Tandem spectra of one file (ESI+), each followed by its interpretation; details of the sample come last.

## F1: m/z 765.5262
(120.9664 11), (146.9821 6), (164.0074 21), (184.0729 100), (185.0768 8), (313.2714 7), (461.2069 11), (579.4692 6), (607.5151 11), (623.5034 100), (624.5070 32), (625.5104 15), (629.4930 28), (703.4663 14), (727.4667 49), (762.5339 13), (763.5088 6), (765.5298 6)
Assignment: Best ion formula, uncertain: C43H75NO8P+. Likely class: Glycerophospholipids. What was isolated is the M+1 isotope of that ion. Retention time: 11.6 min.

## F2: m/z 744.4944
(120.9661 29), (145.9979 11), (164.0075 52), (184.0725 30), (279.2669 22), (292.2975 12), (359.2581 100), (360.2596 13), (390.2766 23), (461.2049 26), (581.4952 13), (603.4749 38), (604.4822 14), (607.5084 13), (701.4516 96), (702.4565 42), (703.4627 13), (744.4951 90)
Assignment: Best ion formula, uncertain: C41H72NNaO7P+. Retention time: 11.6 min.
Fragment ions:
  145.9979 C2H6NNaO3P+
  164.0075 C2H8NNaO4P+
  292.2975 C18H39NNa+
  359.2581 C23H35O3+
  461.2049 C23H35NaO6P+
  581.4952 C39H65O3+
  701.4516 C39H67NaO7P+
  744.4951 C41H72NNaO7P+ precursor

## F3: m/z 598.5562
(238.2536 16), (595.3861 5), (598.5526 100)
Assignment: Best ion formula, uncertain: C40H72NO2+. Another ion of the same compound would help confirm this. Retention time: 12.9 min.
Fragment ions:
  238.2536 C16H32N+
  598.5526 C40H72NO2+ precursor

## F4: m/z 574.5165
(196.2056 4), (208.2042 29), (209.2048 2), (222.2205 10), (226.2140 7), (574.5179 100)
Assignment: A weak lead: Cer 35:1;O2, C35H69NO3, [M+Na]+. Retention time: 11.7 min.
Fragment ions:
  196.2056 C13H26N+
  208.2042 C12H27NNa+
  222.2205 C15H28N+
  574.5179 C35H69NNaO3+ precursor

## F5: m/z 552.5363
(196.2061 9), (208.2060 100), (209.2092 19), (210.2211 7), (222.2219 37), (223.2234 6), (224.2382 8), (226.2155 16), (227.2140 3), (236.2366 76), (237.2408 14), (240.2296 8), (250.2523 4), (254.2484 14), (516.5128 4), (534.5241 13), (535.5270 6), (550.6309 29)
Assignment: A weak lead: Cer 35:1;O2, C35H69NO3, [M+H]+. Retention time: 11.7 min.
Fragment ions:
  196.2061 C13H26N+
  208.2060 C14H26N+
  210.2211 C14H28N+
  222.2219 C15H28N+
  224.2382 C15H30N+
  226.2155 C14H28NO+
  236.2366 C16H30N+
  254.2484 C16H32NO+
  534.5241 C35H68NO2+

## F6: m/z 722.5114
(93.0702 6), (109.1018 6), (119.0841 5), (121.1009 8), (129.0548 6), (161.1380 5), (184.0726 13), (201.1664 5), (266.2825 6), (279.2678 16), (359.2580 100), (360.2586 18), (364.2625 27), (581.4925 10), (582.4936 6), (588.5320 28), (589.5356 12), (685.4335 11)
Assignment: The ion is C41H73NO7P+. Likely class: Glycerophospholipids. A better scan would help confirm this. Retention time: 12.1 min.
Fragment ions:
  93.0702 C7H9+
  109.1018 C8H13+
  121.1009 C9H13+
  129.0548 C6H9O3+
  279.2678 C19H35O+
  359.2580 C23H35O3+
  581.4925 C39H65O3+

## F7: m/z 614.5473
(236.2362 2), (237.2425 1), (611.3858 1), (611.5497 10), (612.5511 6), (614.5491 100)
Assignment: The ion is C38H73NNaO3+. Another ion of the same compound would help confirm this. Retention time: 12.1 min.

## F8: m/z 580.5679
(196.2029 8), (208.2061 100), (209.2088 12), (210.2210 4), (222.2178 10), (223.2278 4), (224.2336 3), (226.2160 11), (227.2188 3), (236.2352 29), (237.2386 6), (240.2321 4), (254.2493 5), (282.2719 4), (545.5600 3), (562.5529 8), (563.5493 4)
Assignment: Candidate ion formulas, none certain: C37H74NO3+ (39% of fragment height). The first would be C37H73NO3 as [M+H]+. If C37H74NO3+: fragments: 562.5529 C37H72NO2+, 226.2160 C14H28NO+, 208.2061 C14H26N+. Retention time: 12.6 min.

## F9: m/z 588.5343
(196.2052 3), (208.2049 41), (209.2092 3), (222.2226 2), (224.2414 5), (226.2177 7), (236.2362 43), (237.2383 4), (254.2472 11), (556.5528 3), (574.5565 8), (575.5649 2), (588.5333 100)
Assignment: Best ion formula, uncertain: C38H70NO3+. A better scan would help confirm this. Retention time: 12.1 min.
Structure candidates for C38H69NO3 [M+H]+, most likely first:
  CCCCCC=CCC=CCCCCCCCC(=O)NCCOC(=O)CCCCCCCC=CCCCCCCCC (in silico): 0.14
  not listed: 0.86
Fragment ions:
  196.2052 C13H26N+
  208.2049 C14H26N+
  222.2226 C15H28N+
  236.2362 C16H30N+
  254.2472 C16H32NO+
  588.5333 C38H70NO3+ precursor

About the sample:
Source given for the study: food metagenome
Mass spectrometer: maXis
Method: dilution 5x
Material: langostino
Study: GFOP - subsets - Qemistree
